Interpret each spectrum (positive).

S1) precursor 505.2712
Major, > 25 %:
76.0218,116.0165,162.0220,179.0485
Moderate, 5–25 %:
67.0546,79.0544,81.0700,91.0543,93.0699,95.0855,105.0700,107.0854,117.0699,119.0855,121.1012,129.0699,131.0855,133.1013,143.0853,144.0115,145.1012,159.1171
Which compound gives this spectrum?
Tentative composition C27H41N2O5S+. (p = 0.64). It comes off at 4.8 min.
Annotated peaks: 162.0220 = C5H8NO3S+ | 159.1171 = C12H15+ | 145.1012 = C11H13+ | 144.0115 = C5H6NO2S+ | 143.0853 = C11H11+ | 133.1013 = C10H13+ | 131.0855 = C10H11+ | 129.0699 = C10H9+ | 121.1012 = C9H13+ | 119.0855 = C9H11+ | 117.0699 = C9H9+ | 116.0165 = C4H6NOS+ | 107.0854 = C8H11+ | 105.0700 = C8H9+ | 95.0855 = C7H11+ | 93.0699 = C7H9+ | 91.0543 = C7H7+ | 81.0700 = C6H9+ | 79.0544 = C6H7+ | 76.0218 = C2H6NS+ | 67.0546 = C5H7+

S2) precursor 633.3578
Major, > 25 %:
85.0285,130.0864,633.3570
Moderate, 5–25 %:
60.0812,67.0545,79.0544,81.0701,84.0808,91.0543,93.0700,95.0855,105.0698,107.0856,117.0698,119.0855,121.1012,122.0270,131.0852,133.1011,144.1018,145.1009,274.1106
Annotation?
Fragments with one fitting formula: 145.1009 C11H13+, 133.1011 C10H13+, 131.0852 C10H11+, 130.0864 C6H12NO2+, 121.1012 C9H13+, 119.0855 C9H11+, 117.0698 C9H9+, 107.0856 C8H11+, 105.0698 C8H9+, 95.0855 C7H11+, 93.0700 C7H9+, 91.0543 C7H7+, 85.0285 C4H5O2+, 84.0808 C5H10N+, 81.0701 C6H9+, 79.0544 C6H7+, 67.0545 C5H7+, 60.0812 C3H10N+. Formula: undetermined. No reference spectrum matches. It comes off at 4.9 min.

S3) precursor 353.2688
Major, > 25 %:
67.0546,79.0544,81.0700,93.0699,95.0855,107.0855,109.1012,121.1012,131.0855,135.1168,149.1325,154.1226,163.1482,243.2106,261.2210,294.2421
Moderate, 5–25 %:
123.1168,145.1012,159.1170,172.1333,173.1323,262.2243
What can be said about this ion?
Tentatively the lipid MG 18:3 (C21H36O4, [M+H]+). (p = 0.56). It comes off at 4.9 min.
Annotated peaks: 261.2210 = C18H29O+ | 243.2106 = C18H27+ | 173.1323 = C13H17+ | 163.1482 = C12H19+ | 159.1170 = C12H15+ | 149.1325 = C11H17+ | 145.1012 = C11H13+ | 135.1168 = C10H15+ | 131.0855 = C10H11+ | 123.1168 = C9H15+ | 121.1012 = C9H13+ | 109.1012 = C8H13+ | 107.0855 = C8H11+ | 95.0855 = C7H11+ | 93.0699 = C7H9+ | 81.0700 = C6H9+ | 79.0544 = C6H7+ | 67.0546 = C5H7+

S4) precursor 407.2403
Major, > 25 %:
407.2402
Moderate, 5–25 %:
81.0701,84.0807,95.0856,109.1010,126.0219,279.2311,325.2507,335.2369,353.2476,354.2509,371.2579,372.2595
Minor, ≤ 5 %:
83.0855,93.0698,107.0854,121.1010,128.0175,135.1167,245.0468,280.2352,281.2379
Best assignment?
Fragments with one fitting formula: 135.1167 C10H15+, 121.1010 C9H13+, 109.1010 C8H13+, 107.0854 C8H11+, 95.0856 C7H11+, 93.0698 C7H9+, 84.0807 C5H10N+, 83.0855 C6H11+, 81.0701 C6H9+. Formula: undetermined. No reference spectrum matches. It comes off at 4.9 min.

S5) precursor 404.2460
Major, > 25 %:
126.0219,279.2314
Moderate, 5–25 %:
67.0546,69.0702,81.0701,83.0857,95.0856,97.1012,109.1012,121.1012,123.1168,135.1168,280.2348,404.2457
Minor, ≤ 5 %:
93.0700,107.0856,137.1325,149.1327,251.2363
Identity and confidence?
Tentatively the lipid FA 18:2;O amide of taurine (C20H37NO5S, [M+H]+). (p = 0.68). It comes off at 4.9 min.
Annotated peaks: 404.2457 = C20H38NO5S+ (precursor) | 279.2314 = C18H31O2+ | 135.1168 = C10H15+ | 126.0219 = C2H8NO3S+ | 123.1168 = C9H15+ | 121.1012 = C9H13+ | 109.1012 = C8H13+ | 97.1012 = C7H13+ | 95.0856 = C7H11+ | 83.0857 = C6H11+ | 81.0701 = C6H9+ | 69.0702 = C5H9+ | 67.0546 = C5H7+

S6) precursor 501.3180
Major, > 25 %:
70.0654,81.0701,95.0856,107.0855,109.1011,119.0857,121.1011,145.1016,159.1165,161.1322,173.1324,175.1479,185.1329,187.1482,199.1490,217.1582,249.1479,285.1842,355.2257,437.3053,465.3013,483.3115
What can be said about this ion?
Fragments with one fitting formula: 173.1324 C13H17+, 161.1322 C12H17+, 159.1165 C12H15+, 145.1016 C11H13+, 121.1011 C9H13+, 119.0857 C9H11+, 109.1011 C8H13+, 107.0855 C8H11+, 95.0856 C7H11+, 81.0701 C6H9+, 70.0654 C4H8N+. Formula: undetermined. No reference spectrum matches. It comes off at 4.9 min.

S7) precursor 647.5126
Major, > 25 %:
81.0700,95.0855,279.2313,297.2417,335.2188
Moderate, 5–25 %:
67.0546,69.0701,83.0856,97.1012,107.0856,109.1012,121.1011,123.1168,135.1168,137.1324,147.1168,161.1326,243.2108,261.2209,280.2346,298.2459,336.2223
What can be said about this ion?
Fragments with one fitting formula: 161.1326 C12H17+, 147.1168 C11H15+, 137.1324 C10H17+, 135.1168 C10H15+, 123.1168 C9H15+, 121.1011 C9H13+, 109.1012 C8H13+, 107.0856 C8H11+, 97.1012 C7H13+, 95.0855 C7H11+, 83.0856 C6H11+, 81.0700 C6H9+, 69.0701 C5H9+, 67.0546 C5H7+. Tentative formulas, best first: C35H72N2O6P+ (92% of fragment height). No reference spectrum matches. It comes off at 4.9 min.

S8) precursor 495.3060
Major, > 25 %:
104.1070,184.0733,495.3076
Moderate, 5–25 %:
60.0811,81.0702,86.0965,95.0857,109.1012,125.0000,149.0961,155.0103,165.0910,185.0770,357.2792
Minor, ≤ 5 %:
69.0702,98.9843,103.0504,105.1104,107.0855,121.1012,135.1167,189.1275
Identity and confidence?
Fragments with one fitting formula: 109.1012 C8H13+, 104.1070 C5H14NO+, 95.0857 C7H11+, 86.0965 C5H12N+, 81.0702 C6H9+, 60.0811 C3H10N+. Tentative formulas, best first: C26H43N2O7+ (86% of fragment height). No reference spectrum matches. It comes off at 5.0 min.

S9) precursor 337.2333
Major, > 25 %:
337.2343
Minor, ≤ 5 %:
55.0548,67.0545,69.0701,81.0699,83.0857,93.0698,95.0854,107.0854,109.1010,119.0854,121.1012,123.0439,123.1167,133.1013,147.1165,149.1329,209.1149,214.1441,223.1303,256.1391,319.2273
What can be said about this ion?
Tentative composition C18H34NaO4+. This scan alone may not settle the call. (p = 0.68). It comes off at 5.0 min.
Annotated peaks: 337.2343 = C18H34NaO4+ (precursor) | 223.1303 = C11H20NaO3+ | 209.1149 = C10H18NaO3+ | 149.1329 = C11H17+ | 147.1165 = C11H15+ | 133.1013 = C10H13+ | 123.1167 = C9H15+ | 123.0439 = C7H7O2+ | 121.1012 = C9H13+ | 119.0854 = C9H11+ | 109.1010 = C8H13+ | 107.0854 = C8H11+ | 95.0854 = C7H11+ | 93.0698 = C7H9+ | 83.0857 = C6H11+ | 81.0699 = C6H9+ | 69.0701 = C5H9+ | 67.0545 = C5H7+ | 55.0548 = C4H7+

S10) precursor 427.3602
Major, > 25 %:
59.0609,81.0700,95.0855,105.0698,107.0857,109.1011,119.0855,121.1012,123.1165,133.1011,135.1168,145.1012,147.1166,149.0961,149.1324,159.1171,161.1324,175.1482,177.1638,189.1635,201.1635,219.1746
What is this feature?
Fragments with one fitting formula: 161.1324 C12H17+, 159.1171 C12H15+, 149.1324 C11H17+, 147.1166 C11H15+, 145.1012 C11H13+, 135.1168 C10H15+, 133.1011 C10H13+, 123.1165 C9H15+, 121.1012 C9H13+, 119.0855 C9H11+, 109.1011 C8H13+, 107.0857 C8H11+, 105.0698 C8H9+, 95.0855 C7H11+, 81.0700 C6H9+, 59.0609 C2H7N2+. Formula: undetermined. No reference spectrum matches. It comes off at 5.0 min.

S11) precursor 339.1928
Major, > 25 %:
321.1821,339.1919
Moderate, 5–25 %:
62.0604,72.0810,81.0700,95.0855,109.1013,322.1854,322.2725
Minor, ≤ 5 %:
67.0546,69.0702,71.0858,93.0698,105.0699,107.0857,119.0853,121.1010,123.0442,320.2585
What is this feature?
[M+Na]+ of C20H28O3; best candidate, uncertain: CC(C)(O)c1ccc2c(c1)CCC1C(C)(C(=O)O)CCCC21C. (p = 0.51). It comes off at 5.0 min.
Chance of each structure for C20H28O3 [M+Na]+: CC(C)(O)c1ccc2c(c1)CCC1C(C)(C(=O)O)CCCC21C, p=0.51 | CC(C)c1ccc2c(c1)C(O)CC1C(C)(C(=O)O)CCCC21C, p=0.10 | CC(C)c1ccc2c(c1)CCC1C(C)(C(=O)O)CC(O)CC21C, p=0.03 | not listed, p=0.36
Annotated peaks: 339.1919 = C20H28NaO3+ (precursor) | 321.1821 = C20H26NaO2+ | 121.1010 = C9H13+ | 109.1013 = C8H13+ | 95.0855 = C7H11+ | 93.0698 = C7H9+ | 81.0700 = C6H9+ | 67.0546 = C5H7+

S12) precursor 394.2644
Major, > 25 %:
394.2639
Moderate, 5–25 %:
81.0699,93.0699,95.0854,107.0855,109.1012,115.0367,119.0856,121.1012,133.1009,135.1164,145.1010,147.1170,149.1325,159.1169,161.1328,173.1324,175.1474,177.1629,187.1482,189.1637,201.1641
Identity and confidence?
Ion C21H38NaO5+, likely [M+Na]+ of C21H38O5; structure open. The selected precursor is its M+1 isotope peak. (p = 0.78). It comes off at 5.0 min.

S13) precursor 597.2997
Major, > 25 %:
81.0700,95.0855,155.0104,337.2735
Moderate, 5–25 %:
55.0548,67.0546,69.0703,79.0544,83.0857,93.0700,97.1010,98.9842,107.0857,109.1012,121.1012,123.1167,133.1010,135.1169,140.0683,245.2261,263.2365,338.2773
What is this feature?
Tentatively the lipid LPI 18:2 (C27H49O12P, [M+H]+). (p = 0.59). It comes off at 5.0 min.
Annotated peaks: 337.2735 = C21H37O3+ | 263.2365 = C18H31O+ | 245.2261 = C18H29+ | 155.0104 = C3H8O5P+ | 135.1169 = C10H15+ | 133.1010 = C10H13+ | 123.1167 = C9H15+ | 121.1012 = C9H13+ | 109.1012 = C8H13+ | 107.0857 = C8H11+ | 98.9842 = H4O4P+ | 97.1010 = C7H13+ | 95.0855 = C7H11+ | 93.0700 = C7H9+ | 83.0857 = C6H11+ | 81.0700 = C6H9+ | 79.0544 = C6H7+ | 69.0703 = C5H9+ | 67.0546 = C5H7+ | 55.0548 = C4H7+

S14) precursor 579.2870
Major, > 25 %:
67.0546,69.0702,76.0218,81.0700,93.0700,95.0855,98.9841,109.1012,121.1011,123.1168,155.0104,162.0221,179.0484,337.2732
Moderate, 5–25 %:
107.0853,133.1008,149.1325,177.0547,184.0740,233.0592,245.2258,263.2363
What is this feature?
Fragments with one fitting formula: 149.1325 C11H17+, 133.1008 C10H13+, 123.1168 C9H15+, 121.1011 C9H13+, 109.1012 C8H13+, 107.0853 C8H11+, 95.0855 C7H11+, 93.0700 C7H9+, 81.0700 C6H9+, 69.0702 C5H9+, 67.0546 C5H7+. Formula: undetermined. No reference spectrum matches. It comes off at 5.1 min.

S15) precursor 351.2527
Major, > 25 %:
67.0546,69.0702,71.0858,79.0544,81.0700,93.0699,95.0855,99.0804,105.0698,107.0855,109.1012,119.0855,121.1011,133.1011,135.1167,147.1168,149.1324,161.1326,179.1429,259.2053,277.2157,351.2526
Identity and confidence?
Tentatively the lipid MG 18:3;O (C21H36O5, [M+H-H2O]+). (p = 0.64). It comes off at 5.1 min.
Annotated peaks: 351.2526 = C21H35O4+ (precursor) | 277.2157 = C18H29O2+ | 259.2053 = C18H27O+ | 179.1429 = C12H19O+ | 161.1326 = C12H17+ | 149.1324 = C11H17+ | 147.1168 = C11H15+ | 135.1167 = C10H15+ | 133.1011 = C10H13+ | 121.1011 = C9H13+ | 119.0855 = C9H11+ | 109.1012 = C8H13+ | 107.0855 = C8H11+ | 105.0698 = C8H9+ | 99.0804 = C6H11O+ | 95.0855 = C7H11+ | 93.0699 = C7H9+ | 81.0700 = C6H9+ | 79.0544 = C6H7+ | 71.0858 = C5H11+ | 69.0702 = C5H9+ | 67.0546 = C5H7+

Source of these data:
Organism or sample type: Mus musculus
Mass spectrometer: Q Exactive
Study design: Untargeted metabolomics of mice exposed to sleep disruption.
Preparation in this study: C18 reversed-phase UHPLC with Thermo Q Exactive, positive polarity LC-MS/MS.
Strain: C57BL/6N
Treatment: sleep disruption (group not specified)
Method: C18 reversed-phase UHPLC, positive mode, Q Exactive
Project: ONR MouseStudy
